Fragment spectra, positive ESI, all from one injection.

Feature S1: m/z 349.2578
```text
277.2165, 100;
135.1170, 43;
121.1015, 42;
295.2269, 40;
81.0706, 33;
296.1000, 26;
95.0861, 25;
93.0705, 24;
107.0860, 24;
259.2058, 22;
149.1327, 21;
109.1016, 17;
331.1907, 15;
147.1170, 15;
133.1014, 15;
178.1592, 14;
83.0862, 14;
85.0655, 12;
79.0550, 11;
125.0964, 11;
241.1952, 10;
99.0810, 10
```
Mass differences fit 3 H2O to 295.2269. Small ions: 149.1327 C11H17+, 147.1170 C11H15+, 135.1170 C10H15+, 133.1014 C10H13+, 125.0964 C8H13O+, 121.1015 C9H13+, 109.1016 C8H13+, 107.0860 C8H11+, 99.0810 C6H11O+, 95.0861 C7H11+, 93.0705 C7H9+, 85.0655 C5H9O+, 83.0862 C6H11+, 81.0706 C6H9+, 79.0550 C6H7+. Candidate ion formulas, none certain: C18H37O6+, score 0.47. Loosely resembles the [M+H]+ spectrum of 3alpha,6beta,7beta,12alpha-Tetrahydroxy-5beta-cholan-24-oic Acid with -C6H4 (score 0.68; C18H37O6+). tR 5.0 min.

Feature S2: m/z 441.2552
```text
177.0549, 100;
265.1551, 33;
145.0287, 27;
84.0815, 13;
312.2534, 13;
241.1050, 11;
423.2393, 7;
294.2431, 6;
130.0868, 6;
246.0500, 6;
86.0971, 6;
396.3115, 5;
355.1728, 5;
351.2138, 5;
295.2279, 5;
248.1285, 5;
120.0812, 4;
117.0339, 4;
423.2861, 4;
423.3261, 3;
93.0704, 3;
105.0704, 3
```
Small ions: 130.0868 C6H12NO2+, 86.0971 C5H12N+, 84.0815 C5H10N+. tR 5.2 min.

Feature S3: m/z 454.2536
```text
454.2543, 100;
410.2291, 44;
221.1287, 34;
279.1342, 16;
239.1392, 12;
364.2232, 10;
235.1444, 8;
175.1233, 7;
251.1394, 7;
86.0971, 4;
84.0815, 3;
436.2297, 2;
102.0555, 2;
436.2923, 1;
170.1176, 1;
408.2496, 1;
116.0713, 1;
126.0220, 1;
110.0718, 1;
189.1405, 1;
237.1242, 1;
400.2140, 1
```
Small ions: 86.0971 C5H12N+, 84.0815 C5H10N+. Candidate ion formulas, none certain: C22H36N3O7+, score 0.21. tR 5.1 min.

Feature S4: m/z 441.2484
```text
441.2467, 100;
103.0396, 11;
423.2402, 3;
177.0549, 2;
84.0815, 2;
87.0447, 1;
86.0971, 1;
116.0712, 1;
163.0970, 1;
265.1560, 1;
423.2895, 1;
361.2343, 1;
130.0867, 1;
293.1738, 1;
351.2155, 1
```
Small ions: 130.0867 C6H12NO2+, 116.0712 C5H10NO2+, 103.0396 C4H7O3+, 87.0447 C4H7O2+, 86.0971 C5H12N+, 84.0815 C5H10N+. Commonly read as 84.0815 (lysine or pipecolate immonium), though other structures fit. tR 4.9 min.

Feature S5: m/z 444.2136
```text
444.2130, 100 = C23H30N3O6+ (precursor);
398.2079, 16 = C22H28N3O4+ (loss of CH2O2);
255.1130, 11 = C15H15N2O2+;
118.0867, 10 = C5H12NO2+;
313.1183, 6 = C17H17N2O4+;
273.1236, 3 = C15H17N2O3+;
209.1075, 3 = C14H13N2+;
86.0971, 2 = C5H12N+;
285.1229, 2 = C16H17N2O3+;
110.0605, 2 = C6H8NO+;
331.1290, 2 = C17H19N2O5+;
312.1318, 2 = C14H20N2O6+•;
269.1292, 2 = C16H17N2O2+;
198.0587, 1;
271.1081, 1 = C15H15N2O3+;
116.0710, 1 = C5H10NO2+;
180.0479, 1;
105.0706, 1 = C8H9+;
280.1426, 1;
257.1286, 1 = C15H17N2O2+;
84.0815, 1 = C5H10N+;
296.1608, 1 = C14H22N3O4+
```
[M+H]+ of C23H29N3O6; a weak lead is CC(C)CC(NC(Cc1cncn1C(Cc1ccccc1)C1=COCO1)C(=O)O)C(=O)O or something close to it. tR 4.9 min.
Chance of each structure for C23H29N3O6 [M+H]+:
CC(C)CC(NC(Cc1cncn1C(Cc1ccccc1)C1=COCO1)C(=O)O)C(=O)O (51%)
something else (49%)

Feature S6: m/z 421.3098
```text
421.3086, 100 = C24H41N2O4+ (precursor);
292.2275, 86 = C18H30NO2+;
84.0804, 38 = C5H10N+;
274.2171, 22 = C18H28NO+;
130.0867, 16 = C6H12NO2+;
376.2855, 14 = C23H38NO3+ (loss of CH3NO);
378.1541, 13;
243.0878, 6;
86.0961, 6 = C5H12N+;
207.1381, 4 = C13H19O2+;
95.0850, 3;
293.2102, 3;
116.0711, 3;
81.0695, 3;
123.0809, 3;
93.0694, 3;
137.0965, 3;
119.0848, 2;
259.1700, 2;
275.2013, 2;
107.0848, 2;
244.0960, 2
```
Ion formula probably C24H41N2O4+. tR 5.0 min.

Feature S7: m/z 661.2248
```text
295.0969, 100 = C18H15O4+;
267.1019, 31 = C17H15O3+;
249.0912, 12 = C17H13O2+;
313.1074, 11 = C18H17O5+;
221.0966, 5 = C16H13O+;
277.0863, 5 = C18H13O3+;
225.0913, 3;
253.0859, 3;
116.0712, 2;
86.0972, 2
```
Ion formula probably C36H37O12+. tR 4.9 min.

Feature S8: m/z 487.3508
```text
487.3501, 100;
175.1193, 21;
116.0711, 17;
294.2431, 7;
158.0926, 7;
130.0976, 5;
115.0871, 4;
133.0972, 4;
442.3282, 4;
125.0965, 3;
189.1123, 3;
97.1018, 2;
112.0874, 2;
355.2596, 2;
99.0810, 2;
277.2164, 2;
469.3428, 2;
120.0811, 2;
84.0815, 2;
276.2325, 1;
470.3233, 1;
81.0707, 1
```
Mass differences fit CH3NO to 442.3282. Candidate ion formulas, none certain: C24H47N4O6+, score 0.52. Top candidate: [M+H]+ of C24H46N4O6. Assuming C24H47N4O6+: fragment formulas: 470.3233 C24H44N3O6+, 442.3282 C23H44N3O5+, 355.2596 C19H35N2O4+, 294.2431 C18H32NO2+, 277.2164 C18H29O2+, 276.2325 C18H30NO+, 189.1123 C9H17O4+, 175.1193 C6H15N4O2+, 158.0926 C6H12N3O2+, 133.0972 C5H13N2O2+, 130.0976 C5H12N3O+, 125.0965 C8H13O+, 120.0811 C8H10N+, 116.0711 C5H10NO2+, 115.0871 C5H11N2O+, 112.0874 C5H10N3+, 99.0810 C6H11O+, 97.1018 C7H13+, 84.0815 C5H10N+, 81.0707 C6H9+. tR 5.1 min.

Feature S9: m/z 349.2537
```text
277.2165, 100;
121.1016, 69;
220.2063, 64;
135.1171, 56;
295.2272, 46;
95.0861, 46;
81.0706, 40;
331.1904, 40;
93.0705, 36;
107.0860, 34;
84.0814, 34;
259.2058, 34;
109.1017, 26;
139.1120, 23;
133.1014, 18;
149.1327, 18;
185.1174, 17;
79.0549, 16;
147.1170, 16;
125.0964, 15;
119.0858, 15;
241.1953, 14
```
Small ions: 149.1327 C11H17+, 147.1170 C11H15+, 135.1171 C10H15+, 133.1014 C10H13+, 125.0964 C8H13O+, 121.1016 C9H13+, 119.0858 C9H11+, 109.1017 C8H13+, 107.0860 C8H11+, 95.0861 C7H11+, 93.0705 C7H9+, 84.0814 C5H10N+, 81.0706 C6H9+, 79.0549 C6H7+. Commonly read as 84.0814 (lysine or pipecolate immonium), though other structures fit. tR 5.2 min.

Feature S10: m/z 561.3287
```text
192.1021, 100 = C11H14NO2+;
305.1862, 40 = C17H25N2O3+;
333.1811, 32 = C18H25N2O4+;
116.0711, 13 = C5H10NO2+;
229.1550, 10 = C11H21N2O3+;
86.0971, 9 = C5H12N+;
146.0965, 5 = C10H12N+;
446.2654, 4 = C24H36N3O5+;
561.3271, 2 = C29H45N4O7+ (precursor)
```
Ion formula probably C29H45N4O7+. tR 5.2 min.

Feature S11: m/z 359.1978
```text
342.1704, 100 = C20H24NO4+ (loss of NH3);
359.1989, 42 = C20H27N2O4+ (precursor);
180.0810, 38 = C13H10N+;
286.1805, 32 = C18H24NO2+ (loss of C2H3NO2);
144.0810, 24 = C10H10N+;
324.1597, 22 = C20H22NO3+ (loss of H2O + NH3);
341.1247, 14;
188.0708, 10 = C11H10NO2+;
282.1490, 10 = C18H20NO2+ (loss of C2H7NO2);
196.0760, 10 = C13H10NO+;
84.0815, 8 = C5H10N+;
306.1494, 7 = C20H20NO2+ (loss of 2 H2O + NH3);
296.1644, 7 = C19H22NO2+ (loss of CH5NO2);
216.1419, 7;
168.0810, 7 = C12H10N+;
130.0654, 6 = C9H8N+;
230.1557, 6 = C15H20NO+;
198.0663, 6;
95.0861, 5 = C7H11+;
298.1802, 5 = C19H24NO2+ (loss of CH3NO2);
260.1443, 5 = C19H18N+ (loss of CH9NO4);
146.0603, 4 = C9H8NO+
```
Likely formula C20H26N2O4 ([M+H]+, ion C20H27N2O4+). tR 5.0 min.

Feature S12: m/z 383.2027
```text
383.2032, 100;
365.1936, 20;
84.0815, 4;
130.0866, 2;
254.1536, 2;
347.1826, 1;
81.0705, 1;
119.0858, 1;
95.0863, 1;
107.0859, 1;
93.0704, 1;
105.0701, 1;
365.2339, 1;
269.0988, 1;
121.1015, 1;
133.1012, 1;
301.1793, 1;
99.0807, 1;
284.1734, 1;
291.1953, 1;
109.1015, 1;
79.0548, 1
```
Mass differences fit H2O to 365.1936. Candidate ion formulas, none certain: C15H31N2O9+, score 0.77. Top candidate: [M+H]+ of C15H30N2O9. Assuming C15H31N2O9+: assigned ions: 365.1936 C15H29N2O8+, 347.1826 C15H27N2O7+, 130.0866 C6H12NO2+, 119.0858 C9H11+, 107.0859 C8H11+, 95.0863 C7H11+, 84.0815 C5H10N+, 81.0705 C6H9+. tR 5.2 min.

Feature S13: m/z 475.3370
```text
84.0815, 100 = C5H10N+;
130.0866, 96 = C6H12NO2+;
293.2114, 85;
475.3384, 64 = C24H47N2O7+ (precursor);
147.1131, 63 = C6H15N2O2+;
343.2232, 60 = C17H31N2O5+;
189.1238, 52 = C8H17N2O3+;
271.2019, 48 = C14H27N2O3+;
185.1288, 30 = C9H17N2O2+;
128.0709, 24 = C6H10NO2+;
457.3291, 15 = C24H45N2O6+ (loss of H2O);
223.1330, 12 = C13H19O3+;
331.2234, 11 = C16H31N2O5+;
139.1120, 11 = C9H15O+;
116.0710, 10 = C5H10NO2+;
172.0971, 10 = C8H14NO3+;
173.1174, 10 = C9H17O3+;
211.1331, 10 = C12H19O3+;
275.2011, 10;
311.2224, 9 = C18H31O4+;
141.1024, 9 = C7H13N2O+;
95.0497, 8 = C6H7O+
```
Ion formula probably C24H47N2O7+. tR 5.0 min.

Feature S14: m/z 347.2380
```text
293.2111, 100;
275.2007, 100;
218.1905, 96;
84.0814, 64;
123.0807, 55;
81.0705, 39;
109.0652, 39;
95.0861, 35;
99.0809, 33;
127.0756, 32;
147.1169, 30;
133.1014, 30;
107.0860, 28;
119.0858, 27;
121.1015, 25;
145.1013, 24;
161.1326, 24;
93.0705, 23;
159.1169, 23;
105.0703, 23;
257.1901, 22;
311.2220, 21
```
Small ions: 161.1326 C12H17+, 159.1169 C12H15+, 147.1169 C11H15+, 145.1013 C11H13+, 133.1014 C10H13+, 123.0807 C8H11O+, 121.1015 C9H13+, 119.0858 C9H11+, 109.0652 C7H9O+, 107.0860 C8H11+, 105.0703 C8H9+, 99.0809 C6H11O+, 95.0861 C7H11+, 93.0705 C7H9+, 84.0814 C5H10N+, 81.0705 C6H9+. Commonly read as 84.0814 (lysine or pipecolate immonium), though other structures fit. tR 5.1 min.

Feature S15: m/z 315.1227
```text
149.0600, 100 = C9H9O2+;
107.0497, 43 = C7H7O+;
279.1017, 21 = C18H15O3+ (loss of 2 H2O);
123.0444, 15 = C7H7O2+;
297.1122, 13 = C18H17O4+ (loss of H2O);
315.1231, 8 = C18H19O5+ (precursor);
133.0651, 8 = C9H9O+;
161.0599, 7 = C10H9O2+;
156.1749, 7;
261.0912, 5 = C18H13O2+ (loss of 3 H2O);
121.0652, 4 = C8H9O+;
145.0651, 4;
233.0965, 3;
269.1175, 2;
175.0754, 2
```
Likely formula C18H18O5 ([M+H]+, ion C18H19O5+). tR 5.1 min.
Chance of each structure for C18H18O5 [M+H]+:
4-Hydroxyenterolactone, O=C1OCC(Cc2cccc(O)c2)C1Cc1ccc(O)c(O)c1 (23%)
4'-Hydroxyenterolactone, O=C1OCC(Cc2ccc(O)c(O)c2)C1Cc1cccc(O)c1 (20%)
5-Hydroxyenterolactone, O=C1OCC(Cc2cccc(O)c2)C1Cc1cc(O)cc(O)c1 (6%)
2'-Hydroxyenterolactone, O=C1OCC(Cc2cccc(O)c2O)C1Cc1cccc(O)c1 (5%)
something else (46%)

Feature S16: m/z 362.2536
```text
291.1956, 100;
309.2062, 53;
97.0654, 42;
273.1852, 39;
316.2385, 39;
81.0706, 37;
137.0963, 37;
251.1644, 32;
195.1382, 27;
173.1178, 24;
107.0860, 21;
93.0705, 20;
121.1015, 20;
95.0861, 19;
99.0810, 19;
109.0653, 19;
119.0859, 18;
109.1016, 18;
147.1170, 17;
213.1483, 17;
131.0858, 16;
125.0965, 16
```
Candidate ion formulas, none certain: C18H36NO6+, score 0.81. Assuming C18H36NO6+: main product ions: 309.2062 C18H29O4+, 291.1956 C18H27O3+, 273.1852 C18H25O2+, 251.1644 C15H23O3+, 213.1483 C12H21O3+, 195.1382 C12H19O2+, 173.1178 C9H17O3+, 147.1170 C11H15+, 137.0963 C9H13O+, 131.0858 C10H11+, 125.0965 C8H13O+, 121.1015 C9H13+, 119.0859 C9H11+, 109.1016 C8H13+, 109.0653 C7H9O+, 107.0860 C8H11+, 99.0810 C6H11O+, 97.0654 C6H9O+, 95.0861 C7H11+, 93.0705 C7H9+, 81.0706 C6H9+. tR 4.9 min.

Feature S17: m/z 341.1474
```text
341.1481, 100 = C17H22N2NaO4+ (precursor);
217.0712, 48 = C10H12NNaO3+•;
313.1520, 5 = C16H22N2NaO3+ (loss of CO);
281.0925, 3;
295.1807, 3;
147.0657, 3 = C6H11O4+;
220.0609, 2 = C11H10NO4+;
287.1644, 2;
295.1426, 2;
84.0815, 1;
323.1379, 1;
305.1755, 1;
81.0705, 1;
95.0862, 1;
182.0812, 1
```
Ion formula probably C17H22N2NaO4+. tR 5.0 min.

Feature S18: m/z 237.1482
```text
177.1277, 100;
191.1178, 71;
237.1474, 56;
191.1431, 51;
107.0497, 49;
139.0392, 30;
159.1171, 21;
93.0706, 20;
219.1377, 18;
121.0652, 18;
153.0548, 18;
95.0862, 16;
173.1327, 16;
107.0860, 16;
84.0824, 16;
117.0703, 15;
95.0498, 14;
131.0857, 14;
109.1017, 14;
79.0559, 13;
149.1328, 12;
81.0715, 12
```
Mass differences fit H2O to 219.1377, CH2O2 to 191.1431, C2H4O2 to 177.1277, CH2O2 + H2O to 173.1327. Small ions: 173.1327 C13H17+, 159.1171 C12H15+, 149.1328 C11H17+, 131.0857 C10H11+, 121.0652 C8H9O+, 117.0703 C9H9+, 109.1017 C8H13+, 107.0860 C8H11+, 107.0497 C7H7O+, 95.0862 C7H11+, 95.0498 C6H7O+, 93.0706 C7H9+. tR 5.0 min.

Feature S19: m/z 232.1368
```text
186.1313, 100 = C10H20NS+ (loss of CH2O2);
186.0919, 52;
232.1368, 36 = C11H22NO2S+ (precursor);
184.0760, 2;
131.0496, 2;
215.1280, 2
```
Likely formula C11H21NO2S ([M+H]+, ion C11H22NO2S+). Class: Carboxylic acids and derivatives. tR 5.1 min.
Chance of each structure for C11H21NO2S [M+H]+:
CCCCCC=CCNC(CS)C(=O)O (48%)
CCC=CCCCNC(CCS)C(=O)O (21%)
2-heptyl-1,3-thiazolidine-4-carboxylic acid, CCCCCCCC1NC(C(=O)O)CS1 (3%)
something else (28%)

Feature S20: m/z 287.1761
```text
270.1491, 100 = C17H20NO2+ (loss of NH3);
168.0810, 33 = C12H10N+;
224.1437, 27 = C16H18N+ (loss of CH5NO2);
210.1280, 24 = C15H16N+ (loss of C2H7NO2);
214.1592, 16 = C15H20N+ (loss of C2H3NO2);
287.1742, 12 = C17H23N2O2+ (precursor);
144.0810, 9 = C10H10N+;
188.0708, 9 = C11H10NO2+ (loss of C6H13N);
130.0654, 7 = C9H8N+ indolylmethyl (quinolinium);
146.0603, 5 = C9H8NO+;
182.0968, 4 = C13H12N+;
252.1384, 4 = C17H18NO+ (loss of H2O + NH3);
81.0706, 4;
159.0806, 4;
210.0939, 3;
269.2314, 3;
95.0861, 3;
109.1016, 2;
107.0859, 2
```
[M+H]+ of C17H22N2O2, probably CCCCCC1NC(C(=O)O)Cc2c1[nH]c1ccccc21. tR 5.2 min.
Chance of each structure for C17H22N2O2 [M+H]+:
CCCCCC1NC(C(=O)O)Cc2c1[nH]c1ccccc21 (71%)
something else (29%)

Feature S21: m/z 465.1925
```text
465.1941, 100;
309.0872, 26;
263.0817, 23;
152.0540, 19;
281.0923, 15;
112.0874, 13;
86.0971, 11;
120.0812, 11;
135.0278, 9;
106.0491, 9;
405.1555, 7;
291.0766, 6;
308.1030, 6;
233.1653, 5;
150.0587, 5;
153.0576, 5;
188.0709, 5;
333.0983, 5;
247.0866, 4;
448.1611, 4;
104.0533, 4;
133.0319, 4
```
Small ions: 120.0812 C8H10N+, 86.0971 C5H12N+. Commonly read as 120.0812 (phenylalanine immonium), 86.0971 (leucine or isoleucine immonium), though other structures fit. tR 5.1 min.

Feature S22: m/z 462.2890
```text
150.0585, 100 = C5H12NO2S+;
133.0320, 51 = C5H9O2S+;
104.0534, 44 = C4H10NS+;
102.0555, 6 = C4H8NO2+;
125.0964, 6 = C8H13O+;
97.1018, 5 = C7H13+;
189.1123, 5 = C9H17O4+;
277.2162, 2;
99.0809, 2
```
Ion formula probably C23H44NO6S+. tR 5.0 min.

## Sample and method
Organism: Mus musculus
Mass spectrometer: Q Exactive
Study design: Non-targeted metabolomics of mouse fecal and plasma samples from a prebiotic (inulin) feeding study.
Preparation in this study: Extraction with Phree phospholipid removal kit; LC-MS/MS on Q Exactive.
Treatment: inulin prebiotic
Extract: Phree phospholipid removal kit
Material: feces
Title: Plasma and Fecal Samples
Repository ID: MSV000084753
